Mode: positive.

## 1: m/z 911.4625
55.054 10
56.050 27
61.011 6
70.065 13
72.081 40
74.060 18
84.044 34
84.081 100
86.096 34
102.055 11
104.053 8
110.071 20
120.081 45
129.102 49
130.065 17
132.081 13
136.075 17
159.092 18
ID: Low-mass fragments fit 159.092 C10H11N2+, 132.081 C9H10N+, 130.065 C9H8N+, 129.102 C6H13N2O+, 120.081 C8H10N+, 110.071 C5H8N3+, 102.055 C4H8NO2+, 86.096 C5H12N+, 84.081 C5H10N+, 84.044 C4H6NO+, 74.060 C3H8NO+, 72.081 C4H10N+, 70.065 C4H8N+, 56.050 C3H6N+, 55.054 C4H7+. Observed at 266 s.

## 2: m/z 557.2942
81.070 17 C6H9+
105.070 13 C8H9+
107.085 13 C8H11+
109.101 15 C8H13+
119.085 11 C9H11+
133.101 14 C10H13+
135.117 12 C10H15+
145.101 14 C11H13+
147.117 26 C11H15+
159.117 26 C12H15+
161.132 14 C12H17+
253.195 39 C19H25+
271.206 16 C19H27O+
281.226 20 C21H29+
299.236 24 C21H31O+
309.222 12
327.232 100 C22H31O2+
345.241 85 C22H33O3+
ID: Tentative composition C28H45O11+. Likely class: Steroids and steroid derivatives. Observed at 287 s.

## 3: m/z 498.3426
81.070 29 C6H9+
93.070 37 C7H9+
95.085 38 C7H11+
105.070 25 C8H9+
107.085 31 C8H11+
119.085 27 C9H11+
126.022 34
127.039 27 C6H7O3+
145.101 26 C11H13+
159.117 43 C12H15+
199.148 29 C15H19+
283.241 26
301.252 29 C21H33O+
329.248 43
391.262 45
409.272 81 C27H37O3+
427.282 42 C27H39O4+
445.293 100 C27H41O5+
ID: Tentative composition C27H48NO7+. This scan alone may not settle the call. Observed at 299 s.

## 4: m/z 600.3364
85.028 18 C4H5O2+
93.070 19 C7H9+
95.085 27 C7H11+
105.070 21 C8H9+
119.085 17 C9H11+
121.101 19 C9H13+
145.101 20 C11H13+
157.101 25 C12H13+
209.133 17 C16H17+
317.225 18 C24H29+
335.236 58
353.246 100
371.257 81 C24H35O3+
389.268 80 C24H37O4+
407.276 34
511.267 27 C30H39O7+
529.278 43 C30H41O8+
547.289 30 C30H43O9+
ID: Ion C30H50NO11+, likely [M+NH4]+ of C30H46O11; structure open. Likely class: Steroids and steroid derivatives. Observed at 316 s.

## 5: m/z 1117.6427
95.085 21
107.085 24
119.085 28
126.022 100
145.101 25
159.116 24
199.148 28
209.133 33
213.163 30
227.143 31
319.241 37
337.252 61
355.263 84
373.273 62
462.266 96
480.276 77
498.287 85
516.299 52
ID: Low-mass fragments fit 159.116 C12H15+, 145.101 C11H13+, 119.085 C9H11+, 107.085 C8H11+, 95.085 C7H11+. Observed at 337 s.

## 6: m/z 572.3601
81.070 19 C6H9+
93.070 18 C7H9+
95.085 24 C7H11+
105.070 26 C8H9+
107.085 20 C8H11+
119.085 17 C9H11+
126.022 33
131.086 19 C10H11+
136.075 76 C8H10NO+
147.116 17 C11H15+
159.116 26 C12H15+
165.055 43 C9H9O3+
182.081 64 C9H12NO3+
209.133 33 C16H17+
213.164 17 C16H21+
319.242 41 C24H31+
337.253 69 C24H33O+
518.328 100
ID: [M+H]+ of C33H49NO7; best candidate, uncertain: Tyr-CA, CC(CCC(=O)NC(Cc1ccc(O)cc1)C(=O)O)C1CCC2C3C(O)CC4CC(O)CCC4(C)C3CC(O)C12C. Likely class: Steroids and steroid derivatives. Observed at 352 s.
Structure candidates for C33H49NO7 [M+H]+, most likely first: Tyr-CA, CC(CCC(=O)NC(Cc1ccc(O)cc1)C(=O)O)C1CCC2C3C(O)CC4CC(O)CCC4(C)C3CC(O)C12C (0.55); not listed (0.45)

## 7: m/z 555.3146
81.070 14 C6H9+
93.070 11 C7H9+
95.085 14 C7H11+
105.070 8 C8H9+
107.085 13 C8H11+
109.101 10 C8H13+
119.085 10 C9H11+
121.101 13 C9H13+
135.117 9 C10H15+
141.018 14 C6H5O4+
147.117 9 C11H15+
161.132 7 C12H17+
283.242 8 C21H31+
307.242 9
325.252 22 C23H33O+
343.262 100 C23H35O2+
344.266 9
361.273 11 C23H37O3+
ID: [M+H]+ of C29H46O10; probably CC(CC(=O)O)C1CCC2C3C(O)CC4CC(OC5OC(C(=O)O)C(O)C(O)C5O)CCC4(C)C3CCC12C or a near isomer. Likely class: Steroids and steroid derivatives. Observed at 358 s.
Structure candidates for C29H46O10 [M+H]+, most likely first: CC(CC(=O)O)C1CCC2C3C(O)CC4CC(OC5OC(C(=O)O)C(O)C(O)C5O)CCC4(C)C3CCC12C (0.24); CC(CC(=O)OC1OC(C(=O)O)C(O)C(O)C1O)C1CCC2C3C(O)CC4CC(O)CCC4(C)C3CCC12C (0.04); CC(CC(=O)O)C1CCC2C3CCC4CC(OC5OC(C(=O)O)C(O)C(O)C5O)CCC4(C)C3CC(O)C12C (in silico) (0.03); not listed (0.69)

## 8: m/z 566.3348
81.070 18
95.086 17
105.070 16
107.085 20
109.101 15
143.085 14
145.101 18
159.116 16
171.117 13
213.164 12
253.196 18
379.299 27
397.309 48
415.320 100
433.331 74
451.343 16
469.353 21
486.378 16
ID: Ion C27H52NO9S+, likely [M+NH4]+ of C27H48O9S; structure open. Observed at 361 s.

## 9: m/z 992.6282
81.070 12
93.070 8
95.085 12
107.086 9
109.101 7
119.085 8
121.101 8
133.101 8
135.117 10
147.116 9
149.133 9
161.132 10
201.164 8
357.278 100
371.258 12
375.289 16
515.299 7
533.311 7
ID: Low-mass fragments fit 161.132 C12H17+, 149.133 C11H17+, 147.116 C11H15+, 135.117 C10H15+, 133.101 C10H13+, 121.101 C9H13+, 119.085 C9H11+, 109.101 C8H13+, 107.086 C8H11+, 95.085 C7H11+, 93.070 C7H9+, 81.070 C6H9+. Observed at 366 s.

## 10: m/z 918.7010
81.070 13 C6H9+
95.085 26 C7H11+
97.101 17 C7H13+
105.070 12 C8H9+
107.085 21 C8H11+
119.085 17 C9H11+
121.101 12 C9H13+
133.101 11 C10H13+
141.091 13 C8H13O2+
145.101 14 C11H13+
147.117 13 C11H15+
159.117 15 C12H15+
161.132 12 C12H17+
213.163 17 C16H21+
254.202 15 C19H26+•
255.211 33 C19H27+
397.309 100 C27H41O2+
415.320 49 C27H43O3+
ID: Tentatively trihydroxycholestanoic acid, CC(CCCC(C)C1CCC2C3C(O)CC4CC(O)CCC4(C)C3CC(O)C12C)C(=O)O or a related isomer (C27H46O5, [2M+NH4]+). Likely class: Steroids and steroid derivatives. Another ion of the same compound would help confirm this. Observed at 379 s.

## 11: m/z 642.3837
81.070 24 C6H9+
93.070 16 C7H9+
95.085 21 C7H11+
105.070 17 C8H9+
107.085 25 C8H11+
109.101 17 C8H13+
119.086 22 C9H11+
121.101 19 C9H13+
133.101 19 C10H13+
145.101 17 C11H13+
147.117 15 C11H15+
157.101 24 C12H13+
159.117 25 C12H15+
377.283 16
395.293 100
413.303 94 C27H41O3+
431.316 17 C27H43O4+
571.323 50 C33H47O8+
ID: Ion C33H56NO11+, likely [M+NH4]+ of C33H52O11; structure open. Likely class: Steroids and steroid derivatives. Observed at 387 s.

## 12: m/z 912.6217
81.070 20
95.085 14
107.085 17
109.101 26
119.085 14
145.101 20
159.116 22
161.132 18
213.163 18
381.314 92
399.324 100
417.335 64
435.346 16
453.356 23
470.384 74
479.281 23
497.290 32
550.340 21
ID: Low-mass fragments fit 161.132 C12H17+, 159.116 C12H15+, 145.101 C11H13+, 119.085 C9H11+, 109.101 C8H13+, 107.085 C8H11+, 95.085 C7H11+, 81.070 C6H9+. Observed at 414 s.

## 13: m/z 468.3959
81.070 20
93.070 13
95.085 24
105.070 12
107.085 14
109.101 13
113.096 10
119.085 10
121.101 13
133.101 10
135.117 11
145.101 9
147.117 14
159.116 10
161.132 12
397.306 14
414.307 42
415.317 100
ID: Ion C26H51N4O3+, likely [M+H]+ of C26H50N4O3; structure open. Likely class: Carboxylic acids and derivatives. What was isolated is the M+1 isotope of that ion. Observed at 426 s.

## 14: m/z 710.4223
60.081 7 C3H10N+
71.073 5
86.096 34 C5H12N+
104.107 6 C5H14NO+
125.000 18 C2H6O4P+
184.073 100 C5H15NO4P+
656.388 7
ID: Tentatively CCCCCOC(=O)CCCCCCC(=O)OCC(COP(=O)([O-])OCC[N+](C)(C)C)OC(=O)CCCCCCC(=O)OCCCCC or a related isomer (C34H64NO12P, [M+H]+). Likely class: Glycerophospholipids. Observed at 440 s.
Structure candidates for C34H64NO12P [M+H]+, most likely first: CCCCCOC(=O)CCCCCCC(=O)OCC(COP(=O)([O-])OCC[N+](C)(C)C)OC(=O)CCCCCCC(=O)OCCCCC (0.26); CCCCCCCCOC(=O)CCCCCCCC(=O)OCC(COP(=O)([O-])OCC[N+](C)(C)C)OC(=O)CCCCCCCC(=O)O (in silico) (0.03); not listed (0.71)

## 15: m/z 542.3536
67.054 10 C5H7+
81.070 11 C6H9+
93.070 14 C7H9+
95.085 19 C7H11+
104.107 24 C5H14NO+
105.070 12 C8H9+
107.085 14 C8H11+
109.101 11 C8H13+
119.085 13 C9H11+
121.101 14 C9H13+
126.022 25 C2H8NO3S+
135.117 11 C10H15+
159.116 8 C12H15+
201.164 10 C15H21+
215.179 8 C16H23+
381.315 10 C27H41O+
483.248 10
506.329 100 C29H48NO4S+
ID: Ion C29H52NO6S+, likely [M+H]+ of C29H51NO6S; structure open. Likely class: Steroids and steroid derivatives. Observed at 444 s.
Structure candidates for C29H51NO6S [M+H]+, most likely first: 3alpha,7alpha-dihydroxy-5beta-cholestan-26-oyl taurine, CC(CCCC(C)C1CCC2C3C(O)CC4CC(O)CCC4(C)C3CCC12C)C(=O)NCCS(=O)(=O)O (0.19); CC(CCCCCC(=O)NCCS(=O)(=O)O)C1CCC2C3CCC4CC(O)CCC4(C)C3CC(O)C12C (in silico) (0.04); not listed (0.77)

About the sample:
Organism or sample type: Mus musculus
Mass spectrometer: Q Exactive
Extract: 70% methanol
Genotype: Baat knockout
Material: gallbladder
Title: BAAT knockout mouse metabolome
Accession: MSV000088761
